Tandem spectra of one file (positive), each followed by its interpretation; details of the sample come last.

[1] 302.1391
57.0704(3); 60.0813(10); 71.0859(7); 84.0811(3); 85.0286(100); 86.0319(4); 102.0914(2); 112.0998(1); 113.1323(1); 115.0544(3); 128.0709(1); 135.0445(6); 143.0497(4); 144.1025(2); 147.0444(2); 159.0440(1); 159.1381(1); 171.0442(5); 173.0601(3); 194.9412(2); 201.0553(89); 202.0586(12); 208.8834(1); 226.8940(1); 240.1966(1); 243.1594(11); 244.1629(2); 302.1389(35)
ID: Likely formula C17H19NO4 ([M+H]+, ion C17H20NO4+). Likely class: Benzodioxoles. (p = 0.72). RT 217 s.
Possible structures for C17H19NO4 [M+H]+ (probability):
O=C(C=CC=Cc1ccc2c(c1)OCO2)N1CCC(O)CC1: 0.09
O=C(C=CC=Cc1ccc2c(c1)OCO2)N1CCCC(O)C1: 0.07
none of these: 0.84
Peaks:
302.1389 C17H20NO4+ precursor
201.0553 C12H9O3+
171.0442 C11H7O2+
135.0445 C8H7O2+
85.0286 C4H5O2+
71.0859 C5H11+
60.0813 C3H10N+

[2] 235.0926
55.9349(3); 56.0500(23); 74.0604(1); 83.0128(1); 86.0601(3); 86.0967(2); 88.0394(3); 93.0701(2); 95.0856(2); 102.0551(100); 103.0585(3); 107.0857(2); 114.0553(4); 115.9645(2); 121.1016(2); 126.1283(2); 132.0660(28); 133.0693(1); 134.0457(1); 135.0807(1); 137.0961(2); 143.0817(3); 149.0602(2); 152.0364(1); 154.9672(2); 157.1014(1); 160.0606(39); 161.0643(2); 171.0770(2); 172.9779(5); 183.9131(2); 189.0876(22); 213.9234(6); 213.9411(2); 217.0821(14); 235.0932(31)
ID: [M+H]+ of C8H14N2O6, probably Ethylenediaminetriacetic acid, O=C(O)CNCCN(CC(=O)O)CC(=O)O. Likely class: Carboxylic acids and derivatives. (p = 0.70). RT 233 s.
Possible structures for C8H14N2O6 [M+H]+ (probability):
Ethylenediaminetriacetic acid, O=C(O)CNCCN(CC(=O)O)CC(=O)O: 0.70
none of these: 0.30
Peaks:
235.0932 C8H15N2O6+ precursor
217.0821 C8H13N2O5+
189.0876 C7H13N2O4+
160.0606 C6H10NO4+
132.0660 C5H10NO3+
102.0551 C4H8NO2+
56.0500 C3H6N+

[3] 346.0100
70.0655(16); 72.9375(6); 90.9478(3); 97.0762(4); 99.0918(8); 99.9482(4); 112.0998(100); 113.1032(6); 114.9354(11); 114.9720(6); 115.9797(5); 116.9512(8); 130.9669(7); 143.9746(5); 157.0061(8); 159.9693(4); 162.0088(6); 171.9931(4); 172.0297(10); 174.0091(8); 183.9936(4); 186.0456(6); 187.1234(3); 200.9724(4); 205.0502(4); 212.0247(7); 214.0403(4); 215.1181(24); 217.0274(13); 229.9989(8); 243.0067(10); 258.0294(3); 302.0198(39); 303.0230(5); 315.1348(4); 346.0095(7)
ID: Probably not a sample metabolite as such: iron adduct ion, FeC10H14N2O8+. (p = 0.56). RT 215 s.

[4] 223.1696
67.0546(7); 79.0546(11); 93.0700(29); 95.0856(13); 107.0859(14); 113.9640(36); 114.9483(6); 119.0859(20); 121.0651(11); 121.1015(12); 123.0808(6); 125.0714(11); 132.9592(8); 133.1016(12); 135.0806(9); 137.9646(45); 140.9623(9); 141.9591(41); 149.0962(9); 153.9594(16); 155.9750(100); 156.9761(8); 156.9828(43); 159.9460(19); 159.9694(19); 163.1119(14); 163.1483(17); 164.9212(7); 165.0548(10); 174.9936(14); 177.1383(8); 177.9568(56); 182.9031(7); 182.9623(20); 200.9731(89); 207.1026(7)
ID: Tentative composition C14H23O2+. Much of the strong signal is not assigned to this ion. RT 220 s.

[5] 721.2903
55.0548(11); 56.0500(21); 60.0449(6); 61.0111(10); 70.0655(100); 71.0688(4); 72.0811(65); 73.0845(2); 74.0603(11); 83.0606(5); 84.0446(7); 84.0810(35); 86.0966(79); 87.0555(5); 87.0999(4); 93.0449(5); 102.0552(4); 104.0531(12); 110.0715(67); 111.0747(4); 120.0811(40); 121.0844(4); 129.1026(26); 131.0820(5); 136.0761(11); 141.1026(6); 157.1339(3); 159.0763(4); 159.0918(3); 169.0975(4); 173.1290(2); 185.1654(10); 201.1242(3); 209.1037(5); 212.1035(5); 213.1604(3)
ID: Fragments with one fitting formula: 141.1026 C7H13N2O+, 136.0761 C8H10NO+, 131.0820 C5H11N2O2+, 129.1026 C6H13N2O+, 120.0811 C8H10N+, 110.0715 C5H8N3+, 93.0449 C5H5N2+, 86.0966 C5H12N+, 84.0810 C5H10N+, 84.0446 C4H6NO+, 83.0606 C4H7N2+, 74.0603 C3H8NO+, 72.0811 C4H10N+, 70.0655 C4H8N+, 60.0449 C2H6NO+, 56.0500 C3H6N+, 55.0548 C4H7+. Commonly read as 120.0811 (phenylalanine immonium), 110.0715 (histidine immonium), 86.0966 (leucine or isoleucine immonium), though other structures fit. RT 231 s.

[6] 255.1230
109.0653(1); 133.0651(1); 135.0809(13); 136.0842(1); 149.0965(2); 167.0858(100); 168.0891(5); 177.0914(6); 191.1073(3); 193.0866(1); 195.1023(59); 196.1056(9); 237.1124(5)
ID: Ion formula C13H19O5+; adduct and structure open. RT 219 s.

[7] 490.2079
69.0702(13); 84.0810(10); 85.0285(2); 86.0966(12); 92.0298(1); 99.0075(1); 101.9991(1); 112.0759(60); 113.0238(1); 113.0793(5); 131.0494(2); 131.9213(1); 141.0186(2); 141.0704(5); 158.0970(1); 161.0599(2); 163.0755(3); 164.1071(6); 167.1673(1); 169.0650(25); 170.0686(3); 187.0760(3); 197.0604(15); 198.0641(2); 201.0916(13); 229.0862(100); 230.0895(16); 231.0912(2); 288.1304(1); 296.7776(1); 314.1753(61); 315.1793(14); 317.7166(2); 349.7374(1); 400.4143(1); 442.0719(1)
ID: Likely formula C25H31NO9 ([M+H]+, ion C25H32NO9+). Likely class: Organooxygen compounds. (p = 0.89). RT 220 s.
Possible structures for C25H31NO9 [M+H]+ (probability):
COc1cc(C=CC=CC=CC(=O)N2CCCCC2)ccc1OC1OC(C(=O)O)C(O)C(O)C1O (in silico): 0.15
none of these: 0.85
Peaks:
314.1753 C19H24NO3+
229.0862 C14H13O3+
201.0916 C13H13O2+
197.0604 C13H9O2+
169.0650 C12H9O+
164.1071 C10H14NO+
141.0704 C11H9+
112.0759 C6H10NO+
86.0966 C5H12N+
84.0810 C5H10N+
69.0702 C5H9+

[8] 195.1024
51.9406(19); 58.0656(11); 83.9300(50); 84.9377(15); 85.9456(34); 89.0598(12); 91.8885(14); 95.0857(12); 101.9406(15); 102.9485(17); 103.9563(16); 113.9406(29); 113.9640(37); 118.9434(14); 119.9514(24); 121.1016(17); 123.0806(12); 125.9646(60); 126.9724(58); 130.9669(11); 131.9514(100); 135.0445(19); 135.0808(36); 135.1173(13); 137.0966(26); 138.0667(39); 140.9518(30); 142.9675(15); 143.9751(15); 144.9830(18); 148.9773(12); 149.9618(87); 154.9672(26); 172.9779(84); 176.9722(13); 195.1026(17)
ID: Tentative composition C11H15O3+. This scan alone may not settle the call. Much of the strong signal is not assigned to this ion. RT 220 s.

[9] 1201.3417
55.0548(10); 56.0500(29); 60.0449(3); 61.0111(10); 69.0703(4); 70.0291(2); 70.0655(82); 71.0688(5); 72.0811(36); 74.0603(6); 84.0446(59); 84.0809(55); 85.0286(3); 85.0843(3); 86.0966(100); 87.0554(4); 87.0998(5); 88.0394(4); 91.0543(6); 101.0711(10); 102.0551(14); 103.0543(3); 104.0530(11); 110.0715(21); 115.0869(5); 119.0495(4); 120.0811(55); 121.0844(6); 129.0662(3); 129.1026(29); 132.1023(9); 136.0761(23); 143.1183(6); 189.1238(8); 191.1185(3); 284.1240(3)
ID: Fragments with one fitting formula: 143.1183 C7H15N2O+, 136.0761 C8H10NO+, 132.1023 C6H14NO2+, 129.1026 C6H13N2O+, 120.0811 C8H10N+, 115.0869 C5H11N2O+, 110.0715 C5H8N3+, 102.0551 C4H8NO2+, 101.0711 C4H9N2O+, 91.0543 C7H7+, 86.0966 C5H12N+, 84.0809 C5H10N+, 84.0446 C4H6NO+, 74.0603 C3H8NO+, 72.0811 C4H10N+, 70.0655 C4H8N+, 56.0500 C3H6N+, 55.0548 C4H7+. Commonly read as 136.0761 (tyrosine immonium), 120.0811 (phenylalanine immonium), 110.0715 (histidine immonium), though other structures fit. RT 223 s.

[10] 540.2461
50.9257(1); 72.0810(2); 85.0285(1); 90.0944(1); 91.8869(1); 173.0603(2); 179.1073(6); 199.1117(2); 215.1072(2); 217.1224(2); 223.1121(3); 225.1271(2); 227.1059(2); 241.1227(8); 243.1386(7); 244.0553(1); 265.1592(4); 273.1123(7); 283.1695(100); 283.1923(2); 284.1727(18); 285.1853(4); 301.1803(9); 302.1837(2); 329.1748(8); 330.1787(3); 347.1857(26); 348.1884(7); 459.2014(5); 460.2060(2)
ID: Tentative composition C26H38NO11+. (p = 0.70). RT 221 s.
Peaks:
459.2014 C25H31O8+
347.1857 C20H27O5+
329.1748 C20H25O4+
301.1803 C19H25O3+
283.1695 C19H23O2+
273.1123 C16H17O4+
265.1592 C19H21O+
243.1386 C16H19O2+
241.1227 C16H17O2+
179.1073 C11H15O2+

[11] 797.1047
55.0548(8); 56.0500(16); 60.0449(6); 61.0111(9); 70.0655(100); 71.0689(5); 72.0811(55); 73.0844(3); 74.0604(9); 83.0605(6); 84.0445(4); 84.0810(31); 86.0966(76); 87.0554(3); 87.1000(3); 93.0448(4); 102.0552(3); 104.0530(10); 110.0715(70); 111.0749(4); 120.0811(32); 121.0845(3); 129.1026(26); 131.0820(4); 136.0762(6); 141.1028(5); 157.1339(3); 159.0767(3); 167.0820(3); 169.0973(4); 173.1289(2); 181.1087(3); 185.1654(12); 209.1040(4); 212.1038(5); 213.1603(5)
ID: Fragments with one fitting formula: 141.1028 C7H13N2O+, 136.0762 C8H10NO+, 129.1026 C6H13N2O+, 120.0811 C8H10N+, 110.0715 C5H8N3+, 86.0966 C5H12N+, 84.0810 C5H10N+, 83.0605 C4H7N2+, 74.0604 C3H8NO+, 72.0811 C4H10N+, 70.0655 C4H8N+, 60.0449 C2H6NO+, 56.0500 C3H6N+, 55.0548 C4H7+. Commonly read as 120.0811 (phenylalanine immonium), 110.0715 (histidine immonium), 86.0966 (leucine or isoleucine immonium), though other structures fit. RT 230 s.

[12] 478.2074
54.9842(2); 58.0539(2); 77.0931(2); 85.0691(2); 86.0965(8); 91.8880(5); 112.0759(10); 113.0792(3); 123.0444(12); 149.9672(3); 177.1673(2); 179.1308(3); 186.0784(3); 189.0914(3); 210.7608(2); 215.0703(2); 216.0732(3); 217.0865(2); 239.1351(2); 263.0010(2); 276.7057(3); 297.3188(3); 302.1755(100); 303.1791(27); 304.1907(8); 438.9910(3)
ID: Tentative composition C24H32NO9+. (p = 0.79). RT 221 s.
Peaks:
304.1907 C18H26NO3+
302.1755 C18H24NO3+
123.0444 C7H7O2+
112.0759 C6H10NO+
86.0965 C5H12N+

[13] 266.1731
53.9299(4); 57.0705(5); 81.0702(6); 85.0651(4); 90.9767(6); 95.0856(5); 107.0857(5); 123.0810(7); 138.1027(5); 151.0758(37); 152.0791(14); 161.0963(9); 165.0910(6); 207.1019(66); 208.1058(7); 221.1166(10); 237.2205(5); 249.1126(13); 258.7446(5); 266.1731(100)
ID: Ion formula C13H25NNaO3+; adduct and structure open. Another ion of the same compound would help confirm this. Much of the strong signal is not assigned to this ion. RT 229 s.

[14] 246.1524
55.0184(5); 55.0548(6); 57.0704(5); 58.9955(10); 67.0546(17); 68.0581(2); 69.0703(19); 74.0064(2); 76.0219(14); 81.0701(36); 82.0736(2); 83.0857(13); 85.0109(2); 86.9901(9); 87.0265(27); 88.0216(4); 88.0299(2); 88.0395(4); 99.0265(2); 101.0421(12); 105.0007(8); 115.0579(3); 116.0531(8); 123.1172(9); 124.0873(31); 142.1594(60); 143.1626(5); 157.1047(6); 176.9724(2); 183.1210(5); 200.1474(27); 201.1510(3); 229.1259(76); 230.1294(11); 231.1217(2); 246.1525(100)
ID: Tentatively 2-octyl-1,3-thiazolidine-4-carboxylic acid, CCCCCCCCC1NC(C(=O)O)CS1 (C12H23NO2S, [M+H]+). Likely class: Carboxylic acids and derivatives. (p = 0.66). RT 230 s.
Possible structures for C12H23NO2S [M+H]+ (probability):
2-octyl-1,3-thiazolidine-4-carboxylic acid, CCCCCCCCC1NC(C(=O)O)CS1: 0.66
2-heptyl-2-methyl-1,3-thiazolidine-4-carboxylic acid, CCCCCCCC1(C)NC(C(=O)O)CS1: 0.03
none of these: 0.31
Peaks:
246.1525 C12H24NO2S+ precursor
229.1259 C12H21O2S+
200.1474 C11H22NS+
183.1210 C11H19S+
157.1047 C9H17S+
142.1594 C9H20N+
123.1172 C9H15+
116.0531 C5H10NS+
105.0007 C3H5O2S+
101.0421 C5H9S+
88.0395 C3H6NO2+
88.0216 C3H6NS+
87.0265 C4H7S+
86.9901 C3H3OS+
83.0857 C6H11+
81.0701 C6H9+
76.0219 C2H6NS+
69.0703 C5H9+
67.0546 C5H7+
58.9955 C2H3S+
57.0704 C4H9+
55.0548 C4H7+
55.0184 C3H3O+

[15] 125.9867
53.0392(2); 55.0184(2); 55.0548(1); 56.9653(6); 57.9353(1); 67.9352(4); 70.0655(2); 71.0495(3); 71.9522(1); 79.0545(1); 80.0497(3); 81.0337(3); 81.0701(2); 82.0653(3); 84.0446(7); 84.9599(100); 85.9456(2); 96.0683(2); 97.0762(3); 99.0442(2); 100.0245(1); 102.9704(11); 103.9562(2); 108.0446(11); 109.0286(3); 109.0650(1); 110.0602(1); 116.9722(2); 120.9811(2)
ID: Probably not a sample metabolite as such: calcium adduct ion, CaC3H4NO2+. (p = 0.65). RT 218 s.

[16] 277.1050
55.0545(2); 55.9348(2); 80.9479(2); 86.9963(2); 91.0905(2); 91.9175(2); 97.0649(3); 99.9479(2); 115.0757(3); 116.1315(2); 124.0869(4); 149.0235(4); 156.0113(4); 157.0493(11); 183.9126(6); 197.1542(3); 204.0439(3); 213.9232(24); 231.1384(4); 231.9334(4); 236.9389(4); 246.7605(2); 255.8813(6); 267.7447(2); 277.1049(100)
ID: Ion formula C13H18NaO5+; adduct and structure open. Another ion of the same compound would help confirm this. RT 219 s.

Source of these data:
Species: Homo sapiens
Mass spectrometer: Q Exactive
Study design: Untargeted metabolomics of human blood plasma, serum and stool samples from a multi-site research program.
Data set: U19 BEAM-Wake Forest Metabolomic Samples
Tags: Serum, Plasma, Fecal
